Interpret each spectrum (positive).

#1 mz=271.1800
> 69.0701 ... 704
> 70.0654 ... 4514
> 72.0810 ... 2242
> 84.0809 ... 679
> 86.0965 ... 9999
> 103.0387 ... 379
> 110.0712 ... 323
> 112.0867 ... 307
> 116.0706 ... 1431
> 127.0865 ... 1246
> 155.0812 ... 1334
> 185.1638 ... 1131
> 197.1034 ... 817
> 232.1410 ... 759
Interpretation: By mass alone: 127.0865 C6H11N2O+, 86.0965 C5H12N+, 72.0810 C4H10N+, 70.0654 C4H8N+, 69.0701 C5H9+. Candidate ion formulas, none certain: C17H23N2O+ (51% of fragment height). Top candidate: [M+H]+ of C17H22N2O. Elutes at 0.7 min.

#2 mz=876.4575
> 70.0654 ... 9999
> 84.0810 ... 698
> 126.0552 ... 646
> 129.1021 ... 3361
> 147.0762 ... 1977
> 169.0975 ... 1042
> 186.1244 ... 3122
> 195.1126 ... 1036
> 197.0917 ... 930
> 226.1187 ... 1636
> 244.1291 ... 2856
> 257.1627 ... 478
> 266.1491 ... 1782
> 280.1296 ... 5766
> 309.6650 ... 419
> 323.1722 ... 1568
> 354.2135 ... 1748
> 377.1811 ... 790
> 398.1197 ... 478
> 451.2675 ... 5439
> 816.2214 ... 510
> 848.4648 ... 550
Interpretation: By mass alone: 169.0975 C8H13N2O2+, 147.0762 C5H11N2O3+, 129.1021 C6H13N2O+, 84.0810 C5H10N+, 70.0654 C4H8N+. Elutes at 1.0 min.

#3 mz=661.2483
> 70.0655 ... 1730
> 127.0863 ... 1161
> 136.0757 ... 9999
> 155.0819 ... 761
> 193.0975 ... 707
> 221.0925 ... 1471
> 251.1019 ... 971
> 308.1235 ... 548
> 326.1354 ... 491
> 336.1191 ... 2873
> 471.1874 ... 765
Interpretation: By mass alone: 155.0819 C7H11N2O2+, 136.0757 C8H10NO+, 70.0655 C4H8N+. Elutes at 1.0 min.

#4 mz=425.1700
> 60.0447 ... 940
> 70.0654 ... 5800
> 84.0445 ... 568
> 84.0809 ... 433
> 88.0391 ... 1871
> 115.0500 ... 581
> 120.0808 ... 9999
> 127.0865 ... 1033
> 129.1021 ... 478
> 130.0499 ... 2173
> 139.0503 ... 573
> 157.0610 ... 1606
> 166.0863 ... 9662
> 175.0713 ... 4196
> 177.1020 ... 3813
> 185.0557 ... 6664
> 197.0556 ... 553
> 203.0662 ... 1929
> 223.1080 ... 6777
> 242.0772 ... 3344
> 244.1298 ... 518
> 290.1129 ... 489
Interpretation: Candidate ion formulas, none certain: C23H25N2O6+ (92% of fragment height). Top candidate: [M+H]+ of C23H24N2O6. Under C23H25N2O6+: peaks explained: 166.0863 C9H12NO2+, 120.0808 C8H10N+. Elutes at 1.0 min.

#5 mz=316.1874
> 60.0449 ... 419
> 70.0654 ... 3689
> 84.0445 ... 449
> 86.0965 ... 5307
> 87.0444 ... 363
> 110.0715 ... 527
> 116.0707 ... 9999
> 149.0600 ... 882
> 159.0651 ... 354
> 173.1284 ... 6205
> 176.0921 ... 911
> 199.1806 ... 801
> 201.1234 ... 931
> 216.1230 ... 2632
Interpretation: Peaks explained: 173.1284 C8H17N2O2+, 116.0707 C5H10NO2+, 86.0965 C5H12N+. [M+H]+ of C14H25N3O5; a weak lead is Ser-Leu-Pro, CC(C)CC(NC(=O)C(N)CO)C(=O)N1CCCC1C(=O)O or something close to it. Elutes at 1.3 min.
Structure candidates for C14H25N3O5 [M+H]+, most likely first: Ser-Ile-Pro, CCC(C)C(NC(=O)C(N)CO)C(=O)N1CCCC1C(=O)O, p=0.17; Ser-Leu-Pro, CC(C)CC(NC(=O)C(N)CO)C(=O)N1CCCC1C(=O)O, p=0.05; Ile-Ser-Pro, CCC(C)C(N)C(=O)NC(CO)C(=O)N1CCCC1C(=O)O, p=0.05; not listed, p=0.73

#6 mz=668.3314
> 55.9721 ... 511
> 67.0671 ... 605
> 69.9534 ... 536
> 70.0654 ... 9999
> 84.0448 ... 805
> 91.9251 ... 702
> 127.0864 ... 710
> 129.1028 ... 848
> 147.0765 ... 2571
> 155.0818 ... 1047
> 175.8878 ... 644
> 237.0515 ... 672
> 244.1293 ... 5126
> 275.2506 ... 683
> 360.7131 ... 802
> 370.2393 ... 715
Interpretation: By mass alone: 155.0818 C7H11N2O2+, 147.0765 C5H11N2O3+, 129.1028 C6H13N2O+, 84.0448 C4H6NO+, 70.0654 C4H8N+. Elutes at 1.4 min.

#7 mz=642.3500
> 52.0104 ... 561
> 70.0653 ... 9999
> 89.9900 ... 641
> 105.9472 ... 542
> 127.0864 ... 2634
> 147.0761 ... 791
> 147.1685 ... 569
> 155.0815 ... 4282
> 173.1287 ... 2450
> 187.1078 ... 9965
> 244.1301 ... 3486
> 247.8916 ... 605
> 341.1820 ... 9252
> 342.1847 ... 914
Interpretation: By mass alone: 173.1287 C8H17N2O2+, 155.0815 C7H11N2O2+, 147.0761 C5H11N2O3+, 127.0864 C6H11N2O+, 70.0653 C4H8N+. Candidate ion formulas, none certain: C33H48N5O8+ (83% of fragment height). Elutes at 1.4 min.

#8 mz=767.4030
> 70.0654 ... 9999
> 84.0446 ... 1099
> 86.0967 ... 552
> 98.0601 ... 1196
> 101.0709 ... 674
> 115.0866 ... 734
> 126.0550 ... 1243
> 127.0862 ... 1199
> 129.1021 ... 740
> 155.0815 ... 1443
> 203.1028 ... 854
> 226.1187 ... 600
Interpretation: By mass alone: 155.0815 C7H11N2O2+, 126.0550 C6H8NO2+, 98.0601 C5H8NO+, 84.0446 C4H6NO+, 70.0654 C4H8N+. Elutes at 2.7 min.

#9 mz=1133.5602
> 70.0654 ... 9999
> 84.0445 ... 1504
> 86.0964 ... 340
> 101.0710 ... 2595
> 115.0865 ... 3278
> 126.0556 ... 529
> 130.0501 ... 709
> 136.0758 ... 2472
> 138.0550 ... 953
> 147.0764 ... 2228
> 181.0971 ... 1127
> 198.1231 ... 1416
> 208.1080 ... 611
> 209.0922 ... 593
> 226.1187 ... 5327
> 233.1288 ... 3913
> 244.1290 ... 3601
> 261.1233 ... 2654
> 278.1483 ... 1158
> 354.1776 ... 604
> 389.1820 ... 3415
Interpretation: By mass alone: 147.0764 C5H11N2O3+, 136.0758 C8H10NO+, 115.0865 C5H11N2O+, 101.0710 C4H9N2O+, 70.0654 C4H8N+. Elutes at 2.8 min.

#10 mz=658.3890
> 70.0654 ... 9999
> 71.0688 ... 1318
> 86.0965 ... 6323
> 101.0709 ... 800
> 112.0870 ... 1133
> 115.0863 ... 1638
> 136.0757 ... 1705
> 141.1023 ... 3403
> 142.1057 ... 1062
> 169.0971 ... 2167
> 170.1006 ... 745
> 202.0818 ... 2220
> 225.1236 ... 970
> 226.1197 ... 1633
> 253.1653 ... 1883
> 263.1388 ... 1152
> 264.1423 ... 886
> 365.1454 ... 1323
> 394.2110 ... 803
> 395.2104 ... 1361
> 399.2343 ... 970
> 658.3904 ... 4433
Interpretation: By mass alone: 169.0971 C8H13N2O2+, 141.1023 C7H13N2O+, 136.0757 C8H10NO+, 86.0965 C5H12N+, 70.0654 C4H8N+. Elutes at 2.8 min.

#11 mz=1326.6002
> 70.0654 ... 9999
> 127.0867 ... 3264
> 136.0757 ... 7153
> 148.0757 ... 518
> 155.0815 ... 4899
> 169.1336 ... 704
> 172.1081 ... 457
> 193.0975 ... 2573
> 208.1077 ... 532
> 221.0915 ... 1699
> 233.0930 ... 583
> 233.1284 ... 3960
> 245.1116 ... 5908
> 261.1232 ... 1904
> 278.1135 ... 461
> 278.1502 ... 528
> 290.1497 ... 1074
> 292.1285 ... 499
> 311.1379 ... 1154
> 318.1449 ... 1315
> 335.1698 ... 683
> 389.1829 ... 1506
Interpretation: By mass alone: 169.1336 C9H17N2O+, 155.0815 C7H11N2O2+, 136.0757 C8H10NO+, 127.0867 C6H11N2O+, 70.0654 C4H8N+. Elutes at 3.1 min.

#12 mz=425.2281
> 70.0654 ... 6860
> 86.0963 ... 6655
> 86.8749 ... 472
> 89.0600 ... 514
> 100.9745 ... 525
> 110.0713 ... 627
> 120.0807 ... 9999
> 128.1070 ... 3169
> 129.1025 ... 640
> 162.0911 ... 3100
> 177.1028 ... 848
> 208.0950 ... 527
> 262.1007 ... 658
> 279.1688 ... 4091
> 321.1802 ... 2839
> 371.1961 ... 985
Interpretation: Tentative composition C21H33N2O7+. Elutes at 3.5 min.

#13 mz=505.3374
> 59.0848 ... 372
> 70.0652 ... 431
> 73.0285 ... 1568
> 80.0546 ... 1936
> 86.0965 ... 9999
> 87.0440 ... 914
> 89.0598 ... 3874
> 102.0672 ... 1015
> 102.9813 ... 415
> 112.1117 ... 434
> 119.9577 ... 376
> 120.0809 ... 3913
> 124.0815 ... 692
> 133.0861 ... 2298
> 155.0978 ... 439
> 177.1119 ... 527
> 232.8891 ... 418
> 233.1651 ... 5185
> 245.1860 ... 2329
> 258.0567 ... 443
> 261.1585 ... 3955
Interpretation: Tentative composition C27H45N4O5+. Elutes at 4.0 min.

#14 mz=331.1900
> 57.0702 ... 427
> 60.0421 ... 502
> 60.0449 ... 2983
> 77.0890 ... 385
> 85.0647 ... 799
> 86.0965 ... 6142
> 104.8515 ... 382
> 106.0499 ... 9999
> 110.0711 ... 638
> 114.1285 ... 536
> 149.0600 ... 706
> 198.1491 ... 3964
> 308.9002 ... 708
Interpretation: By mass alone: 110.0711 C5H8N3+, 106.0499 C3H8NO3+, 86.0965 C5H12N+, 85.0647 C5H9O+, 60.0449 C2H6NO+. Elutes at 4.0 min.

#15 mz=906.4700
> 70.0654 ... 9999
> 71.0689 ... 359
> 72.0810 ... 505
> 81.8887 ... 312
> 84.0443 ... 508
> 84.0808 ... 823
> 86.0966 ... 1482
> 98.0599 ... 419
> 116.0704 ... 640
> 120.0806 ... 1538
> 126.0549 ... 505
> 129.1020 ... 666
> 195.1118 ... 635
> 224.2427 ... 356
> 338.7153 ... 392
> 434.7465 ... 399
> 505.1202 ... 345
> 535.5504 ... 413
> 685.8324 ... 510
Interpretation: By mass alone: 129.1020 C6H13N2O+, 120.0806 C8H10N+, 86.0966 C5H12N+, 84.0808 C5H10N+, 70.0654 C4H8N+. Elutes at 4.0 min.

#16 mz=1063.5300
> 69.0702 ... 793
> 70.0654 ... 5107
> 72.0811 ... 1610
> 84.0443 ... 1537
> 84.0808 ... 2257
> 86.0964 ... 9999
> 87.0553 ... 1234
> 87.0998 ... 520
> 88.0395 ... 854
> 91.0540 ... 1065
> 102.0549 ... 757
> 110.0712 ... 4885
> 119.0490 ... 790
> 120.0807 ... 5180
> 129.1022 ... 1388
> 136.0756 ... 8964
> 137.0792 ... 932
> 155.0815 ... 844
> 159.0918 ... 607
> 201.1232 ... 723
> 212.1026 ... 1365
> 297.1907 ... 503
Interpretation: By mass alone: 136.0756 C8H10NO+, 120.0807 C8H10N+, 110.0712 C5H8N3+, 86.0964 C5H12N+, 70.0654 C4H8N+. Elutes at 4.2 min.

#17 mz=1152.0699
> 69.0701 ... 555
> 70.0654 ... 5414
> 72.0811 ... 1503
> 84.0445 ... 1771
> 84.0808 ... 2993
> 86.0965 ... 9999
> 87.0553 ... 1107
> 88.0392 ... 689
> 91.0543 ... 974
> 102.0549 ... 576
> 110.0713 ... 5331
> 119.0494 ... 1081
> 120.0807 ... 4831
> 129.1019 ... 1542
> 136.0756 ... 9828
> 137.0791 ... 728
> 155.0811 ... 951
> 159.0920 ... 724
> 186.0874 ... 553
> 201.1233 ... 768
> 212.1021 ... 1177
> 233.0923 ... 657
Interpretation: By mass alone: 136.0756 C8H10NO+, 120.0807 C8H10N+, 110.0713 C5H8N3+, 86.0965 C5H12N+, 70.0654 C4H8N+. Elutes at 4.2 min.

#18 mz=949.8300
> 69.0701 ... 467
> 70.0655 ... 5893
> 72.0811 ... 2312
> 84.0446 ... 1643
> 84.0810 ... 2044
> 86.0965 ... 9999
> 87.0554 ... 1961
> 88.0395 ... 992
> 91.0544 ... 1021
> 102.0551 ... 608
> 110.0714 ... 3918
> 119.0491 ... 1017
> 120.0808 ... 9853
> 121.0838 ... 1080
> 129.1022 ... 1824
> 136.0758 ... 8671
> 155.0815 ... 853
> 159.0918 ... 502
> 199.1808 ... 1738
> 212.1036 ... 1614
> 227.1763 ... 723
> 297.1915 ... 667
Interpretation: By mass alone: 136.0758 C8H10NO+, 120.0808 C8H10N+, 110.0714 C5H8N3+, 86.0965 C5H12N+, 70.0655 C4H8N+. Elutes at 4.3 min.

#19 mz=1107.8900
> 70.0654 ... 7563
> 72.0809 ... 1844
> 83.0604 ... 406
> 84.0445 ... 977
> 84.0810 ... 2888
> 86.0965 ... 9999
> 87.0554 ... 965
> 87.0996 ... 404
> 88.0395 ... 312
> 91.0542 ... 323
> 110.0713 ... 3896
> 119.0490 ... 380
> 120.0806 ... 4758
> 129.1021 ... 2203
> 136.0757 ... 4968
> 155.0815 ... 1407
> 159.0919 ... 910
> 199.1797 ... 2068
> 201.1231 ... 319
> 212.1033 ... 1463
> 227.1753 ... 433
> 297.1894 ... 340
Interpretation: By mass alone: 136.0757 C8H10NO+, 120.0806 C8H10N+, 110.0713 C5H8N3+, 86.0965 C5H12N+, 70.0654 C4H8N+. Elutes at 4.3 min.

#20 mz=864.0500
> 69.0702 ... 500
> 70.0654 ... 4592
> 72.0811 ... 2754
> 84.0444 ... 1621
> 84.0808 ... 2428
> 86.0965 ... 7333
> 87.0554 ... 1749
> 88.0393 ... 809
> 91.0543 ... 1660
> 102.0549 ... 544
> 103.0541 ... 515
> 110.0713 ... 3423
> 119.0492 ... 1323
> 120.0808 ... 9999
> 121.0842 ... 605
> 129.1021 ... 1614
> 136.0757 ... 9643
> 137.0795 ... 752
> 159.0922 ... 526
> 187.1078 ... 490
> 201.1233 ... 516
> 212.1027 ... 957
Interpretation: By mass alone: 136.0757 C8H10NO+, 120.0808 C8H10N+, 110.0713 C5H8N3+, 86.0965 C5H12N+, 70.0654 C4H8N+. Elutes at 4.4 min.

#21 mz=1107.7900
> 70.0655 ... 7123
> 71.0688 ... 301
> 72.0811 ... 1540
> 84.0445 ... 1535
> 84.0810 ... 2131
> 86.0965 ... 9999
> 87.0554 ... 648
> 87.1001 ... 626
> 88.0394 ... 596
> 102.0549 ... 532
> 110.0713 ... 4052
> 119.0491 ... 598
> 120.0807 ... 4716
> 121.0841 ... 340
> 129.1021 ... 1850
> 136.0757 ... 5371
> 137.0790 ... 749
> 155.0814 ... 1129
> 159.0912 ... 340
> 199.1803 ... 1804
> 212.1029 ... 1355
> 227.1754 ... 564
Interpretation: By mass alone: 136.0757 C8H10NO+, 120.0807 C8H10N+, 110.0713 C5H8N3+, 86.0965 C5H12N+, 70.0655 C4H8N+. Elutes at 4.4 min.

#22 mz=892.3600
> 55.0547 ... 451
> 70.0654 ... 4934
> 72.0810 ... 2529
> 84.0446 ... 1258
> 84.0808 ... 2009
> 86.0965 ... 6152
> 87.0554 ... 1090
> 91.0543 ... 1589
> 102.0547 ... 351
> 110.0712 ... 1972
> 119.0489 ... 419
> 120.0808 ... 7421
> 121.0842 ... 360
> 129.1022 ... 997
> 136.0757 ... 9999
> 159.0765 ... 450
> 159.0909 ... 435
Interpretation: By mass alone: 136.0757 C8H10NO+, 120.0808 C8H10N+, 86.0965 C5H12N+, 72.0810 C4H10N+, 70.0654 C4H8N+. Elutes at 4.4 min.

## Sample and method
Sample origin: Homo sapiens
Mass spectrometer: Q Exactive
Study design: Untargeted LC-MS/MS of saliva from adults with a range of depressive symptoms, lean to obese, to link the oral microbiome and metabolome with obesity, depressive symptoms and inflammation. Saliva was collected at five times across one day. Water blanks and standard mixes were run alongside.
Material: saliva
Extract: 80% methanol
Time: 12:00 h
Dataset: SEED - Saliva Dataset
Repository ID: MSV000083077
